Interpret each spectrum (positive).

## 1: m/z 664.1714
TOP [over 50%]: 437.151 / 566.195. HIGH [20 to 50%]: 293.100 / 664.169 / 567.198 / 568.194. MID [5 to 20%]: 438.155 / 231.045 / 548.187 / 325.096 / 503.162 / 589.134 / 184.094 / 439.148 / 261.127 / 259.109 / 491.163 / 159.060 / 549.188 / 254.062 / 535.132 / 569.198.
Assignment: Losses from the precursor: H3PO4 to 566.195. RT = 174 s

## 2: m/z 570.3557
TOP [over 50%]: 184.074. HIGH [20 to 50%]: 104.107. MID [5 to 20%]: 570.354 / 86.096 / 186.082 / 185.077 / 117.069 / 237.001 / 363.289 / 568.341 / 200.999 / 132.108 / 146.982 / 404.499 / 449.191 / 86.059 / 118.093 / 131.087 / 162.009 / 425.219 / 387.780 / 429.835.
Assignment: Ion C30H53NO7P+, likely [M+H]+ of C30H52NO7P; structure open. Likely class: Glycerophospholipids. RT = 405 s.
Annotated peaks: m/z 86.059 C4H8NO+ | m/z 86.096 C5H12N+ | m/z 104.107 C5H14NO+ | m/z 117.069 C9H9+ | m/z 363.289 C23H39O3+ | m/z 570.354 C30H53NO7P+ (precursor)

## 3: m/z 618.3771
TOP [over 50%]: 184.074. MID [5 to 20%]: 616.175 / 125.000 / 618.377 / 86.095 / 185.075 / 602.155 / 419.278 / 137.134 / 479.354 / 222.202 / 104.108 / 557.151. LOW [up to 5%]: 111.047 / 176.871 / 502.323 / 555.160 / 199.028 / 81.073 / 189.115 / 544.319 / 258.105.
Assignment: Tentative composition C31H57NO9P+. RT = 417 s.
Annotated peaks: m/z 125.000 C2H6O4P+ | m/z 419.278 C25H39O5+ | m/z 618.377 C31H57NO9P+ (precursor)

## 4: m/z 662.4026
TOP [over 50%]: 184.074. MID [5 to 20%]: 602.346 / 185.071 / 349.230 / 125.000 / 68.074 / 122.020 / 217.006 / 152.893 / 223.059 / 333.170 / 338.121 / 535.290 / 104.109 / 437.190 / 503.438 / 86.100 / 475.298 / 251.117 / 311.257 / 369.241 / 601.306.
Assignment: Tentative composition C33H61NO10P+. RT = 428 s.
Annotated peaks: m/z 125.000 C2H6O4P+ | m/z 217.006 C11H6O3P+ | m/z 223.059 C11H11O5+ | m/z 311.257 C19H35O3+ | m/z 333.170 C19H25O5+ | m/z 338.121 C9H25NO10P+ | m/z 369.241 C17H38O6P+ | m/z 602.346 C30H53NO9P+ loss of C3H8O

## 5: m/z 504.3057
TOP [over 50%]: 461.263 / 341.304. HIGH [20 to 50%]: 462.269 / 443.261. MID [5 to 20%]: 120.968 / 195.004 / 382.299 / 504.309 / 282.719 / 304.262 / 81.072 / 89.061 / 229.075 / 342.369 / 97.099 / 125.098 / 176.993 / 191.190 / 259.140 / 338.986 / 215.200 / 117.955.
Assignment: Probably LPE 18:0, C23H48NO7P, as [M+Na]+. RT = 444 s.
Annotated peaks: m/z 120.968 C2H2O4P+ | m/z 176.993 C3H7NaO5P+ | m/z 195.004 C3H9NaO6P+ | m/z 215.200 C13H27O2+ | m/z 341.304 C21H41O3+ | m/z 461.263 C21H43NaO7P+ loss of C2H5N | m/z 504.309 C23H48NNaO7P+ (precursor)

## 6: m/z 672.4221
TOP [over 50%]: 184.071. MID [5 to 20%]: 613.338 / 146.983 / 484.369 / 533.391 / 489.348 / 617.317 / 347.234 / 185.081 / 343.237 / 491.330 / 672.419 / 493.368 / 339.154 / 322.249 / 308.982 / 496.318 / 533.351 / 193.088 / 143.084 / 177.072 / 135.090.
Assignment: Tentative composition C35H63NO9P+. RT = 467 s

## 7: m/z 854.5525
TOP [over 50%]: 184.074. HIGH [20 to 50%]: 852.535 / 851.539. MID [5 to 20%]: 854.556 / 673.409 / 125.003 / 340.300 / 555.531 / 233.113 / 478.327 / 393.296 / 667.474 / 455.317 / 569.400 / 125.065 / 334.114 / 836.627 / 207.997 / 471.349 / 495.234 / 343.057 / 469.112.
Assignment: Tentative composition C46H81NO11P+. Likely class: Glycerophospholipids. RT = 478 s.
Annotated peaks: m/z 340.300 C24H38N+ | m/z 343.057 C14H16O8P+ | m/z 455.317 C29H43O4+ | m/z 471.349 C30H47O4+ | m/z 478.327 C24H49NO6P+ | m/z 495.234 C22H40O10P+ | m/z 673.409 C35H62O10P+ | m/z 854.556 C46H81NO11P+ (precursor)

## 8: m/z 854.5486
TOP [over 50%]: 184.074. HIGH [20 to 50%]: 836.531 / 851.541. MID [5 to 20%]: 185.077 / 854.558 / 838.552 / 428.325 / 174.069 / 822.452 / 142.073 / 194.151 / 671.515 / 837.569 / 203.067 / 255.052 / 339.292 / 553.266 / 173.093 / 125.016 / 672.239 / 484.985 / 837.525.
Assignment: Tentative composition C46H81NO11P+. A better scan would help confirm this. RT = 485 s.
Annotated peaks: m/z 203.067 C5H16O6P+ | m/z 671.515 C42H72O4P+ | m/z 837.525 C46H78O11P+ loss of NH3 | m/z 854.558 C46H81NO11P+ (precursor)

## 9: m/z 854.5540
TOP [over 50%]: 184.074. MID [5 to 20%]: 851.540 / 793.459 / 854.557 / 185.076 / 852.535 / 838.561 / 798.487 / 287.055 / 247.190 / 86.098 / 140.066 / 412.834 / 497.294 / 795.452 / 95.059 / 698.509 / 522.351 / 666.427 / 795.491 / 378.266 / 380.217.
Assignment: Probably PC 38:6;O3, C46H80NO11P, as [M+H]+. RT = 486 s.
Annotated peaks: m/z 247.190 C13H27O4+ | m/z 287.055 C15H11O6+ | m/z 378.266 C22H36NO4+ | m/z 798.487 C42H73NO11P+ loss of C4H8 | m/z 854.557 C46H81NO11P+ (precursor)

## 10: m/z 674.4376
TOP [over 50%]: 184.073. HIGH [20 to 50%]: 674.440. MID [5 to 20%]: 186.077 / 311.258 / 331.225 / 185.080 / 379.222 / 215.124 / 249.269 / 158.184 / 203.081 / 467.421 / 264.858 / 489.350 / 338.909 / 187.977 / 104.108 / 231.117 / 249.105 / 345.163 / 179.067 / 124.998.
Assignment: Tentative composition C35H65NO9P+. Likely class: Glycerophospholipids. RT = 496 s.
Annotated peaks: m/z 231.117 C18H15+ | m/z 311.258 C19H35O3+ | m/z 331.225 C21H31O3+ | m/z 674.440 C35H65NO9P+ (precursor)

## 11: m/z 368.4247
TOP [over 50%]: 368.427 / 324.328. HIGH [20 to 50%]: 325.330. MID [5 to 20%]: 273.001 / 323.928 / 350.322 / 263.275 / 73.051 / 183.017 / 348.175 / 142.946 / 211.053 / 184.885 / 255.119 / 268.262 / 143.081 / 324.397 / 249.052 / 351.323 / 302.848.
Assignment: Tentative composition C25H54N+. A better scan would help confirm this. Much of the strong signal is not assigned to this ion. RT = 547 s

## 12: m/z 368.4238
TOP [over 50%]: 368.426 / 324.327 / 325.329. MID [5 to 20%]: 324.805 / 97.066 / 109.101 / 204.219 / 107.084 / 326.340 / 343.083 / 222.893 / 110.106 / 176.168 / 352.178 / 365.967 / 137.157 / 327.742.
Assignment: Tentative composition C25H54N+. A better scan would help confirm this. Much of the strong signal is not assigned to this ion. RT = 560 s

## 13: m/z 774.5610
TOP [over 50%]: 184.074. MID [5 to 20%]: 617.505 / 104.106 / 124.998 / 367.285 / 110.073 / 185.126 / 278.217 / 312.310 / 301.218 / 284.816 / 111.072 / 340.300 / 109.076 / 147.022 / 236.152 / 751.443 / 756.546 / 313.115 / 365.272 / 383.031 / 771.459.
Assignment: Probably PC 34:2;O, C42H80NO9P, as [M+H]+. RT = 578 s.
Annotated peaks: m/z 104.106 C5H14NO+ | m/z 340.300 C24H38N+ | m/z 367.285 C22H39O4+ | m/z 617.505 C39H70O3P+

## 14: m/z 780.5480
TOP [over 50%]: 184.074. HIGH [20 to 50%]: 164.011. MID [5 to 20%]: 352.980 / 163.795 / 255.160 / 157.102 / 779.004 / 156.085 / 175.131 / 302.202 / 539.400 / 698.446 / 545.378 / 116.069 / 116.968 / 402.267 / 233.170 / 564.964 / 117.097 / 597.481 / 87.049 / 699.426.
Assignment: Probably PC 36:5, C44H78NO8P, as [M+H]+. A better scan would help confirm this. RT = 602 s.
Annotated peaks: m/z 157.102 C12H13+ | m/z 164.011 C4H7NO4P+ | m/z 255.160 C14H23O4+ | m/z 539.400 C34H53NO4+• | m/z 545.378 C33H54O4P+

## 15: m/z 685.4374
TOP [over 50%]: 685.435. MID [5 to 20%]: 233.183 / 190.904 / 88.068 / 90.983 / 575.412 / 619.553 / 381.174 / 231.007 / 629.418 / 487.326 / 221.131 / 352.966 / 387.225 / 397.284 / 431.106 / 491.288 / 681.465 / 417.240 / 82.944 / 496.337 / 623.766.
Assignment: Tentative composition C42H63NaO4P+. Another ion of the same compound would help confirm this. RT = 614 s

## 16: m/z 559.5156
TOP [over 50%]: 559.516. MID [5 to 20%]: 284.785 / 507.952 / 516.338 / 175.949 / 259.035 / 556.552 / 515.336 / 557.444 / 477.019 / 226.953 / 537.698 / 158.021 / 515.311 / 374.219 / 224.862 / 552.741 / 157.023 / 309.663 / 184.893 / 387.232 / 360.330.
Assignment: Tentative composition C34H68N2NaO2+. Another ion of the same compound would help confirm this. RT = 635 s

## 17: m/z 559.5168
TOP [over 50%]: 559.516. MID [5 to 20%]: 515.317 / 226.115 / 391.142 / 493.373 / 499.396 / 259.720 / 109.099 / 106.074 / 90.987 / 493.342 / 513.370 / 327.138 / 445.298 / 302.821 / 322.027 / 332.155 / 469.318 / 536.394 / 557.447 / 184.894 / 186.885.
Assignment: Tentative composition C34H68N2NaO2+. Another ion of the same compound would help confirm this. RT = 637 s

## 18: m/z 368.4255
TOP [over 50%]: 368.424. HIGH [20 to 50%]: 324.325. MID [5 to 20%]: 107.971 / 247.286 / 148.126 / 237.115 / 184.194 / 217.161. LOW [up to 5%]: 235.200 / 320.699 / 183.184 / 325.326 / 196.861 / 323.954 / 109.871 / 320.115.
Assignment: Tentative composition C25H54N+. A better scan would help confirm this. RT = 654 s

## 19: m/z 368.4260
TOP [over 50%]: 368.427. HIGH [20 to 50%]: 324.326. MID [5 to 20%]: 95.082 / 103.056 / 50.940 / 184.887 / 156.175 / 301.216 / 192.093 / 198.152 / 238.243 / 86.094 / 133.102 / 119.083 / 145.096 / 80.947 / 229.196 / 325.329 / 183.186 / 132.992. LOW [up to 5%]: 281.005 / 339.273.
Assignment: Tentative composition C25H54N+. A better scan would help confirm this. RT = 716 s

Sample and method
Source: Mus musculus
Instrument: maXis
Sample metadata: sex: female; extract: ethanol-water (9:1); genotype: specific pathogen free; method: extraction ethanol-water (9:1); C18 positive ESI; health: healthy
Project: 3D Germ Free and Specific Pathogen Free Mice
